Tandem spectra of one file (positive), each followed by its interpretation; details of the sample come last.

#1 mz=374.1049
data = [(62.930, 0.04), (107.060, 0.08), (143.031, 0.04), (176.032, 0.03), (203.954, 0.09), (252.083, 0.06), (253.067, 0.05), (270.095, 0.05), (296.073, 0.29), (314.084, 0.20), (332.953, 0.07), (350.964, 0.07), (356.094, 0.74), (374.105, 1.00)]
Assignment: Ion C13H21NNaO10+, likely [M+Na]+ of C13H21NO10; structure open. Elutes at 134 s.

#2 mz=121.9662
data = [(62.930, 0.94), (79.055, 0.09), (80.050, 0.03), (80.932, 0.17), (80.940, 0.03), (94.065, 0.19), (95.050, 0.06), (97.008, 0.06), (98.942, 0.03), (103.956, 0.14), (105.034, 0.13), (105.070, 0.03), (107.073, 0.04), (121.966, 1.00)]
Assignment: Reads as inorganic or metal-containing ion. This scan alone may not settle the call. Confidence 0.73. Elutes at 130 s.

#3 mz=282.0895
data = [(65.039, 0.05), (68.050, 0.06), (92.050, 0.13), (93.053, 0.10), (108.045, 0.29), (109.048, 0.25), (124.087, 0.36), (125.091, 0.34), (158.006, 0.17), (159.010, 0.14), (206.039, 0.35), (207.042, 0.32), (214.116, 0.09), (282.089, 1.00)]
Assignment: Fragments with one fitting formula: 124.087 C6H10N3+, 108.045 C6H6NO+, 92.050 C6H6N+, 68.050 C4H6N+, 65.039 C5H5+. Elutes at 129 s.

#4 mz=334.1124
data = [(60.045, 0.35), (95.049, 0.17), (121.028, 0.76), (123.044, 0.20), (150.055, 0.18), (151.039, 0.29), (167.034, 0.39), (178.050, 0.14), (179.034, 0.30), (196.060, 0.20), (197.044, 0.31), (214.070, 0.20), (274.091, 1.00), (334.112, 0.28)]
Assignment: Ion formula C13H20NO9+; adduct and structure open. Confidence 0.99. Elutes at 133 s.
Peak assignments: 60.045 = C2H6NO+ | 95.049 = C6H7O+ | 121.028 = C7H5O2+ | 123.044 = C7H7O2+ | 150.055 = C8H8NO2+ | 151.039 = C8H7O3+ | 167.034 = C8H7O4+ | 178.050 = C9H8NO3+ | 179.034 = C9H7O4+ | 196.060 = C9H10NO4+ | 197.044 = C9H9O5+ | 214.070 = C9H12NO5+ | 334.112 = precursor

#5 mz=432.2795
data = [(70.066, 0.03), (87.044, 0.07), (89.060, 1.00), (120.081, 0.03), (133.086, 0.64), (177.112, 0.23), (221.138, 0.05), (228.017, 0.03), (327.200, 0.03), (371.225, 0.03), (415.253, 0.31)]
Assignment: Likely Nonaethylene glycol, OCCOCCOCCOCCOCCOCCOCCOCCOCCO (C18H38O10, [M+NH4]+). Likely class: Organooxygen compounds. Confidence 0.88. Elutes at 131 s.
Peak assignments: 87.044 = C4H7O2+ | 89.060 = C4H9O2+ (piece *CCOCCO) | 133.086 = C6H13O3+ (piece *CCOCCOCCO) | 177.112 = C8H17O4+ (piece *CCOCCOCCOCCO) | 221.138 = C10H21O5+ (piece *CCOCCOCCOCCOCCO)
Ranked candidates for C18H38O10 [M+NH4]+: Nonaethylene glycol, OCCOCCOCCOCCOCCOCCOCCOCCOCCO 0.88 | something else 0.12

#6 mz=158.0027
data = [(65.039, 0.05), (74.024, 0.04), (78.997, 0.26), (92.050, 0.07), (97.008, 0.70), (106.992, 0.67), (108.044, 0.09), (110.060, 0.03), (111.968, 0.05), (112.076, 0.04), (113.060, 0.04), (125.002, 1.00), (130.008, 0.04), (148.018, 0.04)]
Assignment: Unknown. Elutes at 132 s.

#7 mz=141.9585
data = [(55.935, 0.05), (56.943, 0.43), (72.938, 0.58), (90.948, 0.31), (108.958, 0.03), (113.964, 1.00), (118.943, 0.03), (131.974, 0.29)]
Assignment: Reads as inorganic or metal-containing ion. Confidence 0.80. Elutes at 129 s.

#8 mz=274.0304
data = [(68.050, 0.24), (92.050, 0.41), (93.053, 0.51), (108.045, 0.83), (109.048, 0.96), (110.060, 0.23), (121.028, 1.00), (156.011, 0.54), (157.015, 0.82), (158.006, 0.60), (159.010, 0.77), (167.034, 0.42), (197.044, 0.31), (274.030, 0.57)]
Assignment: Fragments with one fitting formula: 108.045 C6H6NO+, 68.050 C4H6N+. Tentative formulas, best first: C8H8N3O8+ (score 0.12, explains 48%); C9H12N3O3S2+ (score 0.10, explains 72%). Elutes at 129 s.

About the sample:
Instrument: q-exactive plus
Run type: standard
Data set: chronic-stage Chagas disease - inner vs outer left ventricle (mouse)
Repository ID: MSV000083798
